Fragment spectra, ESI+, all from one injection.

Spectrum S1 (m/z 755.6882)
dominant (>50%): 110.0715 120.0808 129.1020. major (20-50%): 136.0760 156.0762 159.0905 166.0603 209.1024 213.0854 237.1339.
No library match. Candidate ion formulas, none certain: C45H91N2O6+ (score 0.09, explains 92%). Retention 6.8 min.

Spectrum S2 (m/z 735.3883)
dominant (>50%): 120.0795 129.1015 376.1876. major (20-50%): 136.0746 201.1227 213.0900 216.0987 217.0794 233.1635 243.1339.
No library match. No formula scored well. Retention 5.6 min.

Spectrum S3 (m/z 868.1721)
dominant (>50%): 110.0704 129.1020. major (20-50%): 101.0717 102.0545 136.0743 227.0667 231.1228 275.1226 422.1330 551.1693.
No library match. No formula scored well. Fragments with one fitting formula: 102.0545 C4H8NO2+, 101.0717 C4H9N2O+. Retention 4.4 min.

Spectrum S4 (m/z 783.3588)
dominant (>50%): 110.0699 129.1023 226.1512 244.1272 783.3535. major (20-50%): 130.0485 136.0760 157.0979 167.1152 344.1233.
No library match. No formula scored well. Retention 4.1 min.

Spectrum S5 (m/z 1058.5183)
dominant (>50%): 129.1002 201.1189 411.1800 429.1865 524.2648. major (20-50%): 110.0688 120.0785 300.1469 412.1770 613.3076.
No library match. No formula scored well. Retention 6.3 min.

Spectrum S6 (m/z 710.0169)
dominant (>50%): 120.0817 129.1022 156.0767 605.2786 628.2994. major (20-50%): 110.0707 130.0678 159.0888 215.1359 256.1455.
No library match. No formula scored well. Retention 4.5 min.

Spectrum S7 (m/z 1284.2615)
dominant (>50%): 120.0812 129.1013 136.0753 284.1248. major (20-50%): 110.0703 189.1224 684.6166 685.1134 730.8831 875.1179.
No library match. No formula scored well. Retention 6.8 min.

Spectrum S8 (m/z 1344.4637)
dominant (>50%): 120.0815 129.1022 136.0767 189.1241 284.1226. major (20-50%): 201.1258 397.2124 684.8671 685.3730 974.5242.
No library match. No formula scored well. Retention 6.6 min.

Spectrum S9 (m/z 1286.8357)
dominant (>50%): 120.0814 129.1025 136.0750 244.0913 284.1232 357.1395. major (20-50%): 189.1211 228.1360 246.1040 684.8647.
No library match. No formula scored well. Retention 7.0 min.

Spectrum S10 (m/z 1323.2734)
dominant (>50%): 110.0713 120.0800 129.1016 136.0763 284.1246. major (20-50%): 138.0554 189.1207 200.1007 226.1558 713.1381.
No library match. No formula scored well. Retention 6.8 min.

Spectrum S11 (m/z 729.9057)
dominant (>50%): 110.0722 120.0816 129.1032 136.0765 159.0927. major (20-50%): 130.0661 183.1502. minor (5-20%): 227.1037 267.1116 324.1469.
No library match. No formula scored well. Retention 6.5 min.

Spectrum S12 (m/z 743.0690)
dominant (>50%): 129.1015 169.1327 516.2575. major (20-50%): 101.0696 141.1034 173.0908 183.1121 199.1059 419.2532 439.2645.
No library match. No formula scored well. Fragments with one fitting formula: 101.0696 C4H9N2O+. Retention 3.8 min.

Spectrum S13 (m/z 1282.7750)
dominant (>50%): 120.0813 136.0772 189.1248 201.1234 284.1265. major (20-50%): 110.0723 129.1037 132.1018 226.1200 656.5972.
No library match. No formula scored well. Retention 6.8 min.

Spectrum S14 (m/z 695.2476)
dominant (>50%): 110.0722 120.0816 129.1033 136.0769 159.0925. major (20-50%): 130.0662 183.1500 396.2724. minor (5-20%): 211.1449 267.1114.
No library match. Candidate ion formulas, none certain: C28H43N2O18+ (score 0.21, explains 100%). Retention 6.5 min.

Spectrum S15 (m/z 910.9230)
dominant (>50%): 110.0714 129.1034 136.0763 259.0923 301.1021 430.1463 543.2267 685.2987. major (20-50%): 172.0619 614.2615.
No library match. No formula scored well. Retention 5.7 min.

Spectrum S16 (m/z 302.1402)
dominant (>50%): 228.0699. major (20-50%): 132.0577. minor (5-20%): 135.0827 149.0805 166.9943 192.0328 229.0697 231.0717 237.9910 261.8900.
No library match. Candidate ion formulas, none certain: C14H24NO4S+ (score 0.10, explains 43%). Retention 2.3 min.

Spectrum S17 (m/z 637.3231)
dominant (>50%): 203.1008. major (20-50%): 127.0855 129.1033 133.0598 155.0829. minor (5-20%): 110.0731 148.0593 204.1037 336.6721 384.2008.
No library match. No formula scored well. Retention 3.3 min.

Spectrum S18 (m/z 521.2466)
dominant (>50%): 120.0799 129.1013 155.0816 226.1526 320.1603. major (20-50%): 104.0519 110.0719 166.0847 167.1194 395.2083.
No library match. No formula scored well. Fragments with one fitting formula: 167.1194 C9H15N2O+. Retention 5.0 min.

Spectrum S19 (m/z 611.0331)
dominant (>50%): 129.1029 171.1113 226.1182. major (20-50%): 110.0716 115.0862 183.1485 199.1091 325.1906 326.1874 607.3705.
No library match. No formula scored well. Fragments with one fitting formula: 115.0862 C5H11N2O+. Retention 3.6 min.

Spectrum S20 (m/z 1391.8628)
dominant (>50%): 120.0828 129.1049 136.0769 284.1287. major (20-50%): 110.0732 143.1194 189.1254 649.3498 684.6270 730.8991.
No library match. No formula scored well. Fragments with one fitting formula: 143.1194 C7H15N2O+. Retention 6.6 min.

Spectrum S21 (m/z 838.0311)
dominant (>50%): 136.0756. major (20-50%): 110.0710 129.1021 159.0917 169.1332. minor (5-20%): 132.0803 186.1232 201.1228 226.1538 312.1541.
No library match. No formula scored well. Retention 5.5 min.

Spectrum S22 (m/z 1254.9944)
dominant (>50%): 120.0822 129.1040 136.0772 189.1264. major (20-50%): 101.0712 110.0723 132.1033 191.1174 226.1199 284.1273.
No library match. No formula scored well. Fragments with one fitting formula: 132.1033 C6H14NO2+, 101.0712 C4H9N2O+. Retention 6.8 min.

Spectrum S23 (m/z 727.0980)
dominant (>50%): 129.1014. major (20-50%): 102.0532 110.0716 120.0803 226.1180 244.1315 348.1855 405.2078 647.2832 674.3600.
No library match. No formula scored well. Fragments with one fitting formula: 102.0532 C4H8NO2+. Retention 4.7 min.

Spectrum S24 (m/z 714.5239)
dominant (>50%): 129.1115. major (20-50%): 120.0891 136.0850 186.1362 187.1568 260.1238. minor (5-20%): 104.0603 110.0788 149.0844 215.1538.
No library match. No formula scored well. Retention 5.3 min.

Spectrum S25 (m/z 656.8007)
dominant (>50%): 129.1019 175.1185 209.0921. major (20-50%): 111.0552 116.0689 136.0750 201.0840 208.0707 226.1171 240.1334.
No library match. No formula scored well. Fragments with one fitting formula: 116.0689 C5H10NO2+. Retention 3.7 min.

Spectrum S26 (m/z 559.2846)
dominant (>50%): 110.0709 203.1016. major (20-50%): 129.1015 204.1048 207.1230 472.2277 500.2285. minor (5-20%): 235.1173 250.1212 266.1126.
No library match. No formula scored well. Retention 3.3 min.

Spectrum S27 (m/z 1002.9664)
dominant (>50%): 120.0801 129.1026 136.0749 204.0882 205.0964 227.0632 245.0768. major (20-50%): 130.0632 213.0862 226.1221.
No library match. No formula scored well. Retention 6.1 min.

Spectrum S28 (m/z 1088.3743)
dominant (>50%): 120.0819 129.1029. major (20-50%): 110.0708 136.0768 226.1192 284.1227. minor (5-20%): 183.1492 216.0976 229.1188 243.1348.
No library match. No formula scored well. Retention 6.6 min.

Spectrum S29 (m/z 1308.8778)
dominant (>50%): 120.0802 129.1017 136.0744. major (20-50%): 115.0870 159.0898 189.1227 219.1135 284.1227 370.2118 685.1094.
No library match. No formula scored well. Fragments with one fitting formula: 115.0870 C5H11N2O+. Retention 6.9 min.

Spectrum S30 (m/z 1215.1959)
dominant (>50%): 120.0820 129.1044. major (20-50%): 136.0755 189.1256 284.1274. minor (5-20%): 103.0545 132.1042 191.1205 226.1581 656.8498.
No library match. No formula scored well. Retention 6.8 min.

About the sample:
Organism: Homo sapiens
Acquired on: maXis
Study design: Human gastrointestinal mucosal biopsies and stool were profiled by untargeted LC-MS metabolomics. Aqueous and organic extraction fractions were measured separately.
Method: aqueous extract, maXis
Material: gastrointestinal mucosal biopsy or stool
Title: Human dataset
Keywords: Human, Gastrointestinal tract
